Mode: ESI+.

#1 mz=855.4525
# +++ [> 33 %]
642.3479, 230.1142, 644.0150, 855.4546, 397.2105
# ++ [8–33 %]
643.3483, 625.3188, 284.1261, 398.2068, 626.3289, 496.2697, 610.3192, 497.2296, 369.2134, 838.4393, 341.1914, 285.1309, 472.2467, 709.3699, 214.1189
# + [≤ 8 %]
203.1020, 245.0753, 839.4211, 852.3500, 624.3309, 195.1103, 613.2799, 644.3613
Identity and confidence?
No annotation. Elutes at 3.0 min.

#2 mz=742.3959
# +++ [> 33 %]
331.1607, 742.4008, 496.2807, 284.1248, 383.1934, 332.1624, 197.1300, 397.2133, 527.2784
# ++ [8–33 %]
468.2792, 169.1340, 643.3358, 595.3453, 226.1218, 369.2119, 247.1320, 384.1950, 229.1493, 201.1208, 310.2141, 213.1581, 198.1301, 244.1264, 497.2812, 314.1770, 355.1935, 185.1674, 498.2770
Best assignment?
[M+H]+ of C33H55N7O12; a weak lead is CCC(C)C(NC(=O)C(CCC(=O)O)NC(=O)CNC(=O)C1CCCN1C(=O)C(N)C(C)C)C(=O)NC(C(=O)NC(CCC(=O)O)C(=O)O)C(C)C or something close to it. Elutes at 3.0 min.
Peak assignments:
- 169.1340 C9H17N2O+
- 226.1218 C15H16NO+
- 742.4008 precursor
Chance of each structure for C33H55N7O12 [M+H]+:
- CCC(C)C(NC(=O)C(CCC(=O)O)NC(=O)CNC(=O)C1CCCN1C(=O)C(N)C(C)C)C(=O)NC(C(=O)NC(CCC(=O)O)C(=O)O)C(C)C: 0.29
- other: 0.71

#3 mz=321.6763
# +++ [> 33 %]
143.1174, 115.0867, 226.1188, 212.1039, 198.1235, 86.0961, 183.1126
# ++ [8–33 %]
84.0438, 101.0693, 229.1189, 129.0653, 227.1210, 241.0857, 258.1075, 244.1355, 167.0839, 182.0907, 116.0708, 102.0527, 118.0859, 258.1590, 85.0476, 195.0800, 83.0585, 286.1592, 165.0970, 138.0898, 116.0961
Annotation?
Small ions: 118.0859 C5H12NO2+, 116.0708 C5H10NO2+, 115.0867 C5H11N2O+, 101.0693 C4H9N2O+, 86.0961 C5H12N+. Elutes at 3.0 min.

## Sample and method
MS platform: maXis
Treatment: Leucochoic acid
Time: 24 h
Setting: bioreactor
Study: Bile Acid Bioreactor Samples
Accession: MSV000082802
